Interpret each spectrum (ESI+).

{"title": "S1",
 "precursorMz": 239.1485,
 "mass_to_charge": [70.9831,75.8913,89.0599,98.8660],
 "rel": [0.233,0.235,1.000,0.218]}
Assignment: [M+H]+ of C10H22O6; best candidate, uncertain: pentaethylene glycol, OCCOCCOCCOCCOCCO. Confidence 0.52. Observed at 8.1 min. CE 50.
Ranked candidates for C10H22O6 [M+H]+: pentaethylene glycol, OCCOCCOCCOCCOCCO: 0.52; not listed: 0.48

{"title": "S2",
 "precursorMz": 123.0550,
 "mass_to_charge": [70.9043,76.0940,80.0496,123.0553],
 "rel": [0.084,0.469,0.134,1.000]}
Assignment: Tentative composition C6H7N2O+. The spectrum may be mixed. Observed at 8.1 min. CE 50.

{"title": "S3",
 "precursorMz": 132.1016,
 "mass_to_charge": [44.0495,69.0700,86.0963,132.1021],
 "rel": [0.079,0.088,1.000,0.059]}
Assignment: Losses from the precursor: CH2O2 to 86.0963. [M+H]+ of C6H13NO2; probably Leucine, CC(C)CC(N)C(=O)O or a near isomer. Confidence 0.82. Observed at 8.1 min. CE 50.
Ranked candidates for C6H13NO2 [M+H]+: Leucine, CC(C)CC(N)C(=O)O: 0.82; not listed: 0.18

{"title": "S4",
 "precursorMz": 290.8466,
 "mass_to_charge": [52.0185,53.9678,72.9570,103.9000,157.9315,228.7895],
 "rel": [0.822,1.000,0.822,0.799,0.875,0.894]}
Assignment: Likely inorganic or metal-containing ion. Confidence 0.65. Observed at 8.1 min. CE 50.

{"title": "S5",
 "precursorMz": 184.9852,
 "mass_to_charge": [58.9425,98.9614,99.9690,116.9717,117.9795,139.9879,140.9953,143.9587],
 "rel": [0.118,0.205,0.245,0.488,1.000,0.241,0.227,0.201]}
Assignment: Likely inorganic or metal-containing ion. Confidence 0.80. Observed at 8.1 min. CE 50.

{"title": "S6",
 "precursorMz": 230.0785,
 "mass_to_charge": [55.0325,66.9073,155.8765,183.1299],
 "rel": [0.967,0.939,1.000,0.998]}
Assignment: The ion is C8H17KNO4+. Another ion of the same compound would help confirm this. Some main peaks are unassigned, so the spectrum may be mixed. Observed at 8.1 min. CE 50.

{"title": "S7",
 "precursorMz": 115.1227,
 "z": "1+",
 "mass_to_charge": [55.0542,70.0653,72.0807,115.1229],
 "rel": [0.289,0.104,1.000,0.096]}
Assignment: Losses from the precursor: C2H7N to 70.0653. Likely formula C6H14N2 ([M+H]+, ion C6H15N2+). Confidence 0.74. Observed at 8.1 min. CE 50.
Ranked candidates for C6H14N2 [M+H]+: 2,4,5-trimethylimidazolidine, CC1NC(C)C(C)N1: 0.05; 2-methyl-1,3-diazepane, CC1NCCCCN1: 0.04; N'-ethenylbutane-1,4-diamine, C=CNCCCCN: 0.04; 2-(aziridin-1-yl)-2-methylpropan-1-amine, CC(C)(CN)N1CC1: 0.03; not listed: 0.84

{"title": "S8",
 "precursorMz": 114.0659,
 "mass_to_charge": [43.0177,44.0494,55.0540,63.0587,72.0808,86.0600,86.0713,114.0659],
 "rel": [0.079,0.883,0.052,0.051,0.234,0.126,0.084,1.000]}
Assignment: [M+H]+ of C4H7N3O, probably Creatinine, CN1CC(=O)NC1=N. Confidence 0.87. Observed at 8.1 min. CE 50.
Ranked candidates for C4H7N3O [M+H]+: Creatinine, CN1CC(=O)NC1=N: 0.87; not listed: 0.13

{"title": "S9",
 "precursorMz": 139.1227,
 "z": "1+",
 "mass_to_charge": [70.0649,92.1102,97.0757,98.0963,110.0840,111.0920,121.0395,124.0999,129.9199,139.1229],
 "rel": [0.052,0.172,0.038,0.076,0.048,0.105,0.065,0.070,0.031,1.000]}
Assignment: Losses from the precursor: C2H4 to 111.0920, C3H6 to 97.0757. The ion is C8H15N2+. Confidence 1.00. Observed at 8.1 min. CE 50.

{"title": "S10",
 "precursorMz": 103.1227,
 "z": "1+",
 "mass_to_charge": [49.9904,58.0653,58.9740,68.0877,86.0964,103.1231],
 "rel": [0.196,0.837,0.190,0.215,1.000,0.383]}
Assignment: Losses from the precursor: NH3 to 86.0964, C2H7N to 58.0653. Likely formula C5H14N2 ([M+H]+, ion C5H15N2+). Confidence 0.77. Observed at 8.1 min. CE 50.
Ranked candidates for C5H14N2 [M+H]+: Dimethylaminopropylamine, CN(C)CCCN: 0.13; 2-methylbutane-1,1-diamine, CCC(C)C(N)N: 0.07; N-Isopropylethylenediamine, CC(C)NCCN: 0.06; 2-N'-ethylpropane-2,2-diamine, CCNC(C)(C)N: 0.05; not listed: 0.69

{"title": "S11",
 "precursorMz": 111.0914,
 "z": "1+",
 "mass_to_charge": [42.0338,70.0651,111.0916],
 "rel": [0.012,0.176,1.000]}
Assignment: The ion is C6H11N2+. A better scan would help confirm this. Confidence 0.97. Observed at 8.1 min. CE 50.

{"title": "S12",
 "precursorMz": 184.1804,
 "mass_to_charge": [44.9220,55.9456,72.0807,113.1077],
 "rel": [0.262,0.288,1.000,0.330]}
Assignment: Likely formula C10H21N3 ([M+H]+, ion C10H22N3+). Confidence 0.78. Observed at 8.1 min. CE 50.

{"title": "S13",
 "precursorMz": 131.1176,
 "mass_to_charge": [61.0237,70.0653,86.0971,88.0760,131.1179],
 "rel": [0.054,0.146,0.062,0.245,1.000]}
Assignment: Losses from the precursor: CH3NO to 86.0971. [M+H]+ of C6H14N2O; best candidate, uncertain: 1-Piperazineethanol, OCCN1CCNCC1. Confidence 0.52. Observed at 8.1 min. CE 50.
Ranked candidates for C6H14N2O [M+H]+: 1-Piperazineethanol, OCCN1CCNCC1: 0.52; not listed: 0.48

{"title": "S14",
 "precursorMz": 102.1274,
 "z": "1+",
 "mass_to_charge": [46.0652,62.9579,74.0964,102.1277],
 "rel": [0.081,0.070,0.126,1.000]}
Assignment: Losses from the precursor: C2H4 to 74.0964, C4H8 to 46.0652. Likely formula C6H15N ([M+H]+, ion C6H16N+). Confidence 0.84. Observed at 8.1 min. CE 50.
Ranked candidates for C6H15N [M+H]+: Triethylamine, CCN(CC)CC: 0.48; hexylamine, CCCCCCN: 0.07; not listed: 0.45

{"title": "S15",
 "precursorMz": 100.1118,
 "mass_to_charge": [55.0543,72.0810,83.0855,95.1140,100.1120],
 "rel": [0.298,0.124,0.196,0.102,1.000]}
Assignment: Losses from the precursor: NH3 to 83.0855, C2H4 to 72.0810, C2H7N to 55.0543. Likely formula C6H13N ([M+H]+, ion C6H14N+). Confidence 0.87. Observed at 8.1 min. CE 50.
Ranked candidates for C6H13N [M+H]+: Cyclohexylamine, NC1CCCCC1: 0.12; 2,2,3,3-tetramethylaziridine, CC1(C)NC1(C)C: 0.04; not listed: 0.84

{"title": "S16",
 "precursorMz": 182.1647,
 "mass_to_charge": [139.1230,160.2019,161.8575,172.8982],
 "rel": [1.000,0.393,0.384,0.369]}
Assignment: The ion is C10H20N3+. A better scan would help confirm this. Some main peaks are unassigned, so the spectrum may be mixed. The spectrum may be mixed. Observed at 8.1 min. CE 50.

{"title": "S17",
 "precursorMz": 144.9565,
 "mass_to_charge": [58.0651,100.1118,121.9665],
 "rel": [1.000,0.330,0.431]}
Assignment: Likely inorganic or metal-containing ion. A better scan would help confirm this. Confidence 0.78. The spectrum may be mixed. Observed at 8.1 min. CE 50.

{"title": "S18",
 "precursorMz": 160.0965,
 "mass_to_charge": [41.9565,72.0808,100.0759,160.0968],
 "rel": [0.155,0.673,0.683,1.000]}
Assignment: Losses from the precursor: C2H4O2 to 100.0759. Likely formula C7H13NO3 ([M+H]+, ion C7H14NO3+). Class: Carboxylic acids and derivatives. Confidence 0.72. Observed at 8.1 min. CE 50.

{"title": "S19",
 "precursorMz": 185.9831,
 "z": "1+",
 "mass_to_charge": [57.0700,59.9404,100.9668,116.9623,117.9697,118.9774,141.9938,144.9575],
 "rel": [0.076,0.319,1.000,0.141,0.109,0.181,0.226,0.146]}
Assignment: Likely inorganic or metal-containing ion. Confidence 0.80. Observed at 8.2 min. CE 50.

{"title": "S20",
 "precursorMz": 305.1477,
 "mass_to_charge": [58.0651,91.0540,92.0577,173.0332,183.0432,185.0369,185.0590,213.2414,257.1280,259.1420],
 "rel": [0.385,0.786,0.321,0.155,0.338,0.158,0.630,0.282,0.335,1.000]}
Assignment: Losses from the precursor: CH2O2 to 259.1420. Observed at 8.2 min. CE 50.

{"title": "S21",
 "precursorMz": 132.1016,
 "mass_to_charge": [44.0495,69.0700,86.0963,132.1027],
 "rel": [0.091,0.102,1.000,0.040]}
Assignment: Losses from the precursor: CH2O2 to 86.0963. [M+H]+ of C6H13NO2; probably Leucine, CC(C)CC(N)C(=O)O or a near isomer. Confidence 0.82. Observed at 8.2 min. CE 50.
Ranked candidates for C6H13NO2 [M+H]+: Leucine, CC(C)CC(N)C(=O)O: 0.82; not listed: 0.18

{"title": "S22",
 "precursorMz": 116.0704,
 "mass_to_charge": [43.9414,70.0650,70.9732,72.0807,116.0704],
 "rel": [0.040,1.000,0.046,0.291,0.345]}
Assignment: Losses from the precursor: CO2 to 72.0807, CH2O2 to 70.0650. Likely formula C5H9NO2 ([M+H]+, ion C5H10NO2+). Confidence 0.83. Observed at 8.2 min. CE 50.
Ranked candidates for C5H9NO2 [M+H]+: Proline, O=C(O)C1CCCN1: 0.37; 3-amino-4,4-dimethyloxetan-2-one, CC1(C)OC(=O)C1N: 0.03; not listed: 0.60

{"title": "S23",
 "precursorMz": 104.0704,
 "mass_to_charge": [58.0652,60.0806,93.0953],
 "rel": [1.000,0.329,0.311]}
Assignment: Losses from the precursor: CO2 to 60.0806, CH2O2 to 58.0652. Likely formula C4H9NO2 ([M+H]+, ion C4H10NO2+). Confidence 0.76. Observed at 8.2 min. CE 50.
Ranked candidates for C4H9NO2 [M+H]+: Dimethylglycine, CN(C)CC(=O)O: 0.30; N-Ethylglycine, CCNCC(=O)O: 0.05; 2-aminobutyric acid, CCC(N)C(=O)O: 0.03; not listed: 0.62

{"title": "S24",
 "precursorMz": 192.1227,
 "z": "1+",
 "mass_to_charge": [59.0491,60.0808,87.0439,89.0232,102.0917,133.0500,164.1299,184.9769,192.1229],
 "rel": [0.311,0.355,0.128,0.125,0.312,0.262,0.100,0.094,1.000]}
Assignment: Losses from the precursor: C3H9N to 133.0500, C5H8O4 to 60.0808. Likely formula C8H18NO4 ([M]+, ion C8H18NO4+). Confidence 0.72. Observed at 8.2 min. CE 50.
Ranked candidates for C8H18NO4 [M]+: COC(C(=O)O)C(O)C[N+](C)(C)C (in silico): 0.15; COC(=O)C(O)C(O)C[N+](C)(C)C (in silico): 0.04; not listed: 0.81

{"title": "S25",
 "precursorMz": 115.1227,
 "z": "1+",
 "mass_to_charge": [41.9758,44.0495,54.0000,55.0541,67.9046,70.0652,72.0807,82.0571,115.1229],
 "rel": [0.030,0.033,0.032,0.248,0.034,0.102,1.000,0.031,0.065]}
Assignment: Losses from the precursor: C2H7N to 70.0652. Likely formula C6H14N2 ([M+H]+, ion C6H15N2+). Confidence 0.73. Observed at 8.2 min. CE 50.
Ranked candidates for C6H14N2 [M+H]+: 2,4,5-trimethylimidazolidine, CC1NC(C)C(C)N1: 0.05; 2-methyl-1,3-diazepane, CC1NCCCCN1: 0.04; N'-ethenylbutane-1,4-diamine, C=CNCCCCN: 0.04; 2-(aziridin-1-yl)-2-methylpropan-1-amine, CC(C)(CN)N1CC1: 0.03; not listed: 0.84

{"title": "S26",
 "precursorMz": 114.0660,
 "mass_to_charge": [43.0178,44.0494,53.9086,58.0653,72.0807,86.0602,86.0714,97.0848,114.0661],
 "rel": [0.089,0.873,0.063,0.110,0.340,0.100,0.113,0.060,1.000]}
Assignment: Losses from the precursor: CO to 86.0714. [M+H]+ of C4H7N3O, probably Creatinine, CN1CC(=O)NC1=N. Confidence 0.87. Observed at 8.2 min. CE 50.
Ranked candidates for C4H7N3O [M+H]+: Creatinine, CN1CC(=O)NC1=N: 0.87; not listed: 0.13

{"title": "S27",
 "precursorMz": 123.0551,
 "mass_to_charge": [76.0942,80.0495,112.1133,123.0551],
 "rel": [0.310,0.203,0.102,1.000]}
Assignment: Losses from the precursor: HNCO to 80.0495. Tentative composition C6H7N2O+. The spectrum may be mixed. Observed at 8.2 min. CE 50.

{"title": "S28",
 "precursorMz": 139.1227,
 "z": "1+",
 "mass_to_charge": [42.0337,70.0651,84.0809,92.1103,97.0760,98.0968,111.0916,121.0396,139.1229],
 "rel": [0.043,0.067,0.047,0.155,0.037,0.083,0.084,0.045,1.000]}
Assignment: Losses from the precursor: C2H4 to 111.0916, C3H6 to 97.0760. The ion is C8H15N2+. Confidence 1.00. Observed at 8.2 min. CE 50.

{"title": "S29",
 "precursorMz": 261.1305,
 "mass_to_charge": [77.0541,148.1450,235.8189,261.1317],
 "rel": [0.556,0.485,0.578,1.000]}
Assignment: Tentative composition C10H22NaO6+. Another ion of the same compound would help confirm this. The spectrum may be mixed. Observed at 8.2 min. CE 50.

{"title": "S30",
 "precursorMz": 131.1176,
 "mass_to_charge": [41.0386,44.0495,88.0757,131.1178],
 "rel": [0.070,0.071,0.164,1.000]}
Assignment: Likely formula C6H14N2O ([M+H]+, ion C6H15N2O+). Confidence 0.80. Observed at 8.2 min. CE 50.

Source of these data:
Organism: Homo sapiens (uninfected)
MS platform: Thermo Orbitrap Exploris 240
Material: red blood cells
Dose: 41 µM
Health: uninfected
Time: 8 h
Run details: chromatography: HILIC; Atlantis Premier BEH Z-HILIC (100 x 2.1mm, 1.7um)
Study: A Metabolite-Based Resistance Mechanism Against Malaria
